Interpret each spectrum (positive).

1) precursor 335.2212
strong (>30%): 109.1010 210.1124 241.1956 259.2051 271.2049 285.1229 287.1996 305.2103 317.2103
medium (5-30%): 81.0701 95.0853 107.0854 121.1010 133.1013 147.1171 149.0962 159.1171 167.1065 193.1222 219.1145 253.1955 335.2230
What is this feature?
Likely formula C20H30O4 ([M+H]+, ion C20H31O4+). Elutes at 3.8 min.
Fragment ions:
- 335.2230 C20H31O4+ (precursor)
- 317.2103 C20H29O3+
- 305.2103 C19H29O3+
- 287.1996 C19H27O2+
- 271.2049 C19H27O+
- 259.2051 C18H27O+
- 253.1955 C19H25+
- 241.1956 C18H25+
- 193.1222 C12H17O2+
- 167.1065 C10H15O2+
- 159.1171 C12H15+
- 149.0962 C10H13O+
- 147.1171 C11H15+
- 133.1013 C10H13+
- 121.1010 C9H13+
- 109.1010 C8H13+
- 107.0854 C8H11+
- 95.0853 C7H11+
- 81.0701 C6H9+

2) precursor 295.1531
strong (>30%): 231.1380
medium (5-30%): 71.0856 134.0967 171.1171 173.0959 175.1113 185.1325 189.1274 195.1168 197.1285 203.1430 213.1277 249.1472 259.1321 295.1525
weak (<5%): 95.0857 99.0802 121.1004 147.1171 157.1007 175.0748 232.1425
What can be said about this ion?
Neutral losses: 2 H2O to 259.1321, CH2O2 to 249.1472, CH2O2 + H2O to 231.1380. Low-mass fragments fit 171.1171 C13H15+, 134.0967 C9H12N+, 71.0856 C5H11+. Tentative formulas, best first: C16H23O5+ 0.39. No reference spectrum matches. Elutes at 3.6 min.

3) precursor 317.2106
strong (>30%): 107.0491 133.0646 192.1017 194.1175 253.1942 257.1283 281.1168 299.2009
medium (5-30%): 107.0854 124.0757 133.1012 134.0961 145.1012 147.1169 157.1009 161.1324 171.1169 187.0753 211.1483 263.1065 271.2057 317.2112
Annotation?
Composition C20H29O3+; not identified further. Elutes at 3.3 min.

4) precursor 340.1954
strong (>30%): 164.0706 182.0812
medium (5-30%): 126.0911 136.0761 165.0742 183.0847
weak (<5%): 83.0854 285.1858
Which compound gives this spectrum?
Low-mass fragments fit 136.0761 C8H10NO+, 126.0911 C7H12NO+. Tentative formulas, best first: C14H30NO8+ 0.11. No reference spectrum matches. Elutes at 3.4 min.

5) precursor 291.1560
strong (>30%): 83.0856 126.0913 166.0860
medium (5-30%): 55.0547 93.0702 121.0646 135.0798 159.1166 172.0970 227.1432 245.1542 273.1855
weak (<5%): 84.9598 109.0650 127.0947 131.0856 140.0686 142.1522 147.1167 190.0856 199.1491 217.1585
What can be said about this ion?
Best ion formula, uncertain: C15H24NaO4+. This scan alone may not settle the call. Some main peaks are unassigned, so the spectrum may be mixed. Elutes at 3.3 min.

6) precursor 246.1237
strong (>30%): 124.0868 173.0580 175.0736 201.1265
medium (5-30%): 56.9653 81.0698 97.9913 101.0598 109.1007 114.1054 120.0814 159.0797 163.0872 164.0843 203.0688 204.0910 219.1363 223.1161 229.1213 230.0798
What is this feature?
Tentative formulas, best first: C13H16N3O2+ 0.76. If right, neutral C13H15N3O2, [M+H]+. Under C13H16N3O2+: peaks explained: 163.0872 C9H11N2O+, 159.0797 C11H11O+, 124.0868 C6H10N3+, 120.0814 C8H10N+, 109.1007 C8H13+, 101.0598 C5H9O2+, 81.0698 C6H9+. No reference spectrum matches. Elutes at 3.6 min.

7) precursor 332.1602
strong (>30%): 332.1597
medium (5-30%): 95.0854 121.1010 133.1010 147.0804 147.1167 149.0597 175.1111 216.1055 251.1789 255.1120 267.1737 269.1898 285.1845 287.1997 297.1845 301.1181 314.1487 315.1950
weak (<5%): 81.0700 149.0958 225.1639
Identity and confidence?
Likely formula C17H21N3O4 ([M+H]+, ion C17H22N3O4+). Elutes at 3.5 min.
Fragment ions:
- 332.1597 C17H22N3O4+ (precursor)
- 314.1487 C17H20N3O3+
- 301.1181 C16H17N2O4+
- 255.1120 C15H15N2O2+
- 175.1111 C12H15O+
- 149.0958 C10H13O+
- 149.0597 C9H9O2+
- 147.1167 C11H15+
- 147.0804 C10H11O+
- 133.1010 C10H13+
- 121.1010 C9H13+
- 95.0854 C7H11+
- 81.0700 C6H9+

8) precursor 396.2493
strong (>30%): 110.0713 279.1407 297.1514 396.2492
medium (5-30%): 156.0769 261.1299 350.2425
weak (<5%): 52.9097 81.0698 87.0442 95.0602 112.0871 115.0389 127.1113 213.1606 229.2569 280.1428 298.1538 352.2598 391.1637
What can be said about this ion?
Likely formula C20H33N3O5 ([M+H]+, ion C20H34N3O5+). Elutes at 3.4 min.

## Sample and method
Organism: Mus musculus
Acquired on: Q Exactive
Preparation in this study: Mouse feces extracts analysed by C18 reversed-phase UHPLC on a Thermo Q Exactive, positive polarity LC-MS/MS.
Medium: high-fat diet
Genotype: wild type
Material: feces
Study: SEED - Fpr1
MassIVE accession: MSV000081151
